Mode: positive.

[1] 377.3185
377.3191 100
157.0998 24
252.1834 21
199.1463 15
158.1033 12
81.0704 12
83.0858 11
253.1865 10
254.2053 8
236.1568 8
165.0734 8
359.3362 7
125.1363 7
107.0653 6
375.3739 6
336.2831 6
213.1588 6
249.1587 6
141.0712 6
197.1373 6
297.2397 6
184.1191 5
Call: Composition C28H41+; not identified further. This scan alone may not settle the call. RT = 9.2 min

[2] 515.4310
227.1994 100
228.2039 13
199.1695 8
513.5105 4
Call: Ion C30H59O6+, likely [M+H]+ of C30H58O6; structure open. This scan alone may not settle the call. Confidence 0.92. RT = 9.3 min.
Annotated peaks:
227.1994: C14H27O2+
199.1695: C12H23O2+
Candidates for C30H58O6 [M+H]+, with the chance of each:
2-[2-(2-dodecanoyloxyethoxy)ethoxy]ethyl dodecanoate, CCCCCCCCCCCC(=O)OCCOCCOCCOC(=O)CCCCCCCCCCC, p=0.41
something else, p=0.59

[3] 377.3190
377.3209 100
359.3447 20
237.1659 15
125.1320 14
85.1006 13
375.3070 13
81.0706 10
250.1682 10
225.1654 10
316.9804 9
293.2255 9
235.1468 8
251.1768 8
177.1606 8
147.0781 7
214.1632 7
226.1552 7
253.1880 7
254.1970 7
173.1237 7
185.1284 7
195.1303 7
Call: Composition C28H41+; not identified further. This scan alone may not settle the call. RT = 9.2 min

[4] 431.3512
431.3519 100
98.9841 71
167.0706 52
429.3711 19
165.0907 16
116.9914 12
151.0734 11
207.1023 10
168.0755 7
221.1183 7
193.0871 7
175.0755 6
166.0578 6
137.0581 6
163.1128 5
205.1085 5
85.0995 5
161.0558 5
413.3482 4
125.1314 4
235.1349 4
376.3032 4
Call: Best ion formula, uncertain: C28H47O3+. This scan alone may not settle the call. RT = 9.2 min

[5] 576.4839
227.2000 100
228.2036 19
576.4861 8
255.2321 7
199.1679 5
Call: [M+NH4]+ of C32H62O7; a weak lead is CCCCCCCCCCCC(=O)OCCOCCOCCOCCOC(=O)CCCCCCCCCCC or something close to it. Confidence 0.66. RT = 9.2 min.
Annotated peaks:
576.4861: C32H66NO7+ precursor
255.2321: C16H31O2+
227.2000: C14H27O2+
199.1679: C12H23O2+
Candidates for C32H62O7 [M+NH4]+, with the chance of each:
CCCCCCCCCCCC(=O)OCCOCCOCCOCCOC(=O)CCCCCCCCCCC, p=0.66
something else, p=0.34

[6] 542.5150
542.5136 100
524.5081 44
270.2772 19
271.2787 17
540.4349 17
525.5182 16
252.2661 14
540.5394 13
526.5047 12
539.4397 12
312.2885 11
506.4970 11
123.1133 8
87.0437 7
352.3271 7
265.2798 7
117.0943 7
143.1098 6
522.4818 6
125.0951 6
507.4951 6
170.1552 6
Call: Best ion formula, uncertain: C33H68NO4+. RT = 9.2 min

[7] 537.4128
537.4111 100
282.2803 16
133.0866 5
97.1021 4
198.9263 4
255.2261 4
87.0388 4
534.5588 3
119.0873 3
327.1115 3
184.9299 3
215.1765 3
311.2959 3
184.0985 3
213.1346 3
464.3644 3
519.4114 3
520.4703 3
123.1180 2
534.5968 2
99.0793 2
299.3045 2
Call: Best ion formula, uncertain: C30H58NaO6+. Another ion of the same compound would help confirm this. RT = 9.3 min

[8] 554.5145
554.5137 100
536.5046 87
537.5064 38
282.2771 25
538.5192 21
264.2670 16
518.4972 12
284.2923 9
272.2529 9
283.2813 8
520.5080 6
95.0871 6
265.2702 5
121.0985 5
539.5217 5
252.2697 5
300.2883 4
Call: Ion C34H68NO4+, likely [M+H]+ of C34H67NO4; structure open. Confidence 0.88. RT = 9.3 min.
Annotated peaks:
554.5137: C34H68NO4+ precursor
536.5046: C34H66NO3+
300.2883: C18H38NO2+
284.2923: C18H38NO+
282.2771: C18H36NO+
264.2670: C18H34N+
252.2697: C17H34N+

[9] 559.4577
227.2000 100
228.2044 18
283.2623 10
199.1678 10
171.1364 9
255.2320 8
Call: Best ion formula, uncertain: C32H63O7+. Confidence 0.51. RT = 9.2 min.
Annotated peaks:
283.2623: C18H35O2+
255.2320: C16H31O2+
227.2000: C14H27O2+
199.1678: C12H23O2+
171.1364: C10H19O2+
Candidates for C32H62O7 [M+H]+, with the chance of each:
CCCCCCCCCCCC(=O)OCCOCCOCCOCCOC(=O)CCCCCCCCCCC, p=0.43
something else, p=0.57

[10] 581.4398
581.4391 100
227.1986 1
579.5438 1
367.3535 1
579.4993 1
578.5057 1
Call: Best ion formula, uncertain: C32H62NaO7+. Another ion of the same compound would help confirm this. RT = 9.2 min

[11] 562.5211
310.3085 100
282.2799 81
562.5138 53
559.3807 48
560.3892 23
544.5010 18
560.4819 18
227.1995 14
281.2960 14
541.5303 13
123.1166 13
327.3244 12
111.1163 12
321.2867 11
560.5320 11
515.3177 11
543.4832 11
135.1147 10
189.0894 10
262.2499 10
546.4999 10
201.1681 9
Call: Composition C36H68NO3+; not identified further. This scan alone may not settle the call. Confidence 0.93. RT = 9.3 min.
Annotated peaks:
562.5138: C36H68NO3+ precursor
327.3244: C21H43O2+
310.3085: C20H40NO+
282.2799: C18H36NO+
262.2499: C18H32N+
227.1995: C14H27O2+
189.0894: C12H13O2+
123.1166: C9H15+
111.1163: C8H15+

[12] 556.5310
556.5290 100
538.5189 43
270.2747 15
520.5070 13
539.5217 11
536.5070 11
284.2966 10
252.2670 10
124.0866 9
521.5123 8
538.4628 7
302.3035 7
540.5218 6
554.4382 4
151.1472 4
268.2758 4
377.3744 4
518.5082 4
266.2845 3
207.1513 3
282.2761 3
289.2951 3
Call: Best ion formula, uncertain: C34H70NO4+. Confidence 0.80. RT = 9.3 min.
Annotated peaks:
556.5290: C34H70NO4+ precursor
538.5189: C34H68NO3+
520.5070: C34H66NO2+
302.3035: C18H40NO2+
284.2966: C18H38NO+
282.2761: C18H36NO+
266.2845: C18H36N+
252.2670: C17H34N+
151.1472: C11H19+

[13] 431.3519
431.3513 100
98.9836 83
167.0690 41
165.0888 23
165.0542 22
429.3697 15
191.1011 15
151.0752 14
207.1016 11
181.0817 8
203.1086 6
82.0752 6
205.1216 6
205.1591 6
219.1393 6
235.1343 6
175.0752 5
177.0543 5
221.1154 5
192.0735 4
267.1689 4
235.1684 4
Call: Best ion formula, uncertain: C28H47O3+. This scan alone may not settle the call. RT = 9.2 min

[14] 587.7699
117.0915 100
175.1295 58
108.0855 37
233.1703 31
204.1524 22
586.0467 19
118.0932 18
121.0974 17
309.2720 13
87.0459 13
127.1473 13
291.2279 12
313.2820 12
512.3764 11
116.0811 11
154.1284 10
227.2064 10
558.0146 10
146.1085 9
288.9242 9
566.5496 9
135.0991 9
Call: Small ions: 127.1473 C9H19+. RT = 9.1 min

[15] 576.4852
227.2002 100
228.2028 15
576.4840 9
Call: [M+NH4]+ of C32H62O7; a weak lead is CCCCCCCCCCCC(=O)OCCOCCOCCOCCOC(=O)CCCCCCCCCCC or something close to it. Confidence 0.63. RT = 9.2 min.
Annotated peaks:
576.4840: C32H66NO7+ precursor
227.2002: C14H27O2+
Candidates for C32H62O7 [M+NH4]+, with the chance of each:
CCCCCCCCCCCC(=O)OCCOCCOCCOCCOC(=O)CCCCCCCCCCC, p=0.63
something else, p=0.37

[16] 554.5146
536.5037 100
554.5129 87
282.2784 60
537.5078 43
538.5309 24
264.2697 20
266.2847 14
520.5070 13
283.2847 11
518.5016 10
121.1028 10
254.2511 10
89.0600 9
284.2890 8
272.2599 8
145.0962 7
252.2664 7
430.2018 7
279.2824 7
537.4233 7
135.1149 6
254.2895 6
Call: Probably Cer 34:1;O3, C34H67NO4, as [M+H]+. Confidence 0.74. RT = 9.3 min.
Annotated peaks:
554.5129: C34H68NO4+ precursor
536.5037: C34H66NO3+
282.2784: C18H36NO+
272.2599: C16H34NO2+
266.2847: C18H36N+
264.2697: C18H34N+
252.2664: C17H34N+
135.1149: C10H15+

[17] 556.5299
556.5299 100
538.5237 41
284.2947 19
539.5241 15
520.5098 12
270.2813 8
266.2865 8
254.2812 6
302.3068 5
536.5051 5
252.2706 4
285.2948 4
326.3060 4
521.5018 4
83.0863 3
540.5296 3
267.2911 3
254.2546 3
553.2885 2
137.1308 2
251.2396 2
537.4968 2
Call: Composition C34H70NO4+; not identified further. RT = 9.3 min

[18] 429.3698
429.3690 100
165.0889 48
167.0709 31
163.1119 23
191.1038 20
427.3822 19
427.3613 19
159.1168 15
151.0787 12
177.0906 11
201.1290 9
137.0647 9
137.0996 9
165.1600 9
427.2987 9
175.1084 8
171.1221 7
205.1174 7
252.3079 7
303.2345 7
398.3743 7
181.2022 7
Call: Best ion formula, uncertain: C29H49O2+. RT = 9.3 min

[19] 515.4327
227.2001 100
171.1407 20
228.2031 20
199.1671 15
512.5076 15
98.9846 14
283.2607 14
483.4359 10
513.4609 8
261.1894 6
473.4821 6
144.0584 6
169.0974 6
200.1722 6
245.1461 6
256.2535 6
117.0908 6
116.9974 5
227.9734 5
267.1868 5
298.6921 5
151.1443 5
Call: Best ion formula, uncertain: C30H59O6+. This scan alone may not settle the call. Confidence 0.90. RT = 9.3 min.
Annotated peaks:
283.2607: C18H35O2+
227.2001: C14H27O2+
199.1671: C12H23O2+
117.0908: C6H13O2+
Candidates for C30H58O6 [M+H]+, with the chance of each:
2-[2-(2-dodecanoyloxyethoxy)ethoxy]ethyl dodecanoate, CCCCCCCCCCCC(=O)OCCOCCOCCOC(=O)CCCCCCCCCCC, p=0.11
something else, p=0.89

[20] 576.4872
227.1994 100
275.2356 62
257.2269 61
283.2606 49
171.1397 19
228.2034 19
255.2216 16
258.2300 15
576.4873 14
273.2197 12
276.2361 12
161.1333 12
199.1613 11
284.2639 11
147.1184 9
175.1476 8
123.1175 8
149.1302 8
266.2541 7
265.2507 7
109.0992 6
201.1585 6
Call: Best ion formula, uncertain: C32H66NO7+. This scan alone may not settle the call. Confidence 0.74. RT = 9.2 min.
Annotated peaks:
576.4873: C32H66NO7+ precursor
283.2606: C18H35O2+
275.2356: C19H31O+
273.2197: C19H29O+
265.2507: C18H33O+
257.2269: C19H29+
227.1994: C14H27O2+
175.1476: C13H19+
161.1333: C12H17+
123.1175: C9H15+

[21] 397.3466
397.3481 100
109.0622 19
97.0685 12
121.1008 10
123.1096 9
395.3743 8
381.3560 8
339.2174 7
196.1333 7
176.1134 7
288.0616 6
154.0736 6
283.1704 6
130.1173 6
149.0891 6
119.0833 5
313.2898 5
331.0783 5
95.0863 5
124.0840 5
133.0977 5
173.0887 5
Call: Composition C28H45O+; not identified further. This scan alone may not settle the call. RT = 9.1 min

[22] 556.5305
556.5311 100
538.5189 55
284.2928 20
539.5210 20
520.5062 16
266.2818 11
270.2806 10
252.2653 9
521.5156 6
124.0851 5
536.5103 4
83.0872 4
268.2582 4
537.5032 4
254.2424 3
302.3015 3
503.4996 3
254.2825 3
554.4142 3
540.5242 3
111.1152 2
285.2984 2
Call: Ion C34H70NO4+, likely [M+H]+ of C34H69NO4; structure open. Class: Sphingolipids. Confidence 0.96. RT = 9.3 min.
Annotated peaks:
556.5311: C34H70NO4+ precursor
538.5189: C34H68NO3+
520.5062: C34H66NO2+
302.3015: C18H40NO2+
284.2928: C18H38NO+
270.2806: C17H36NO+
266.2818: C18H36N+
254.2825: C17H36N+
252.2653: C17H34N+
111.1152: C8H15+

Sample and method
Organism: Homo sapiens
Acquired on: maXis impact HD
Extract: 90% ethanol-water
Method: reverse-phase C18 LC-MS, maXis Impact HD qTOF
Material: stool (fecal swab)
Project: American Gut Phase 1 - Metabolomics
MassIVE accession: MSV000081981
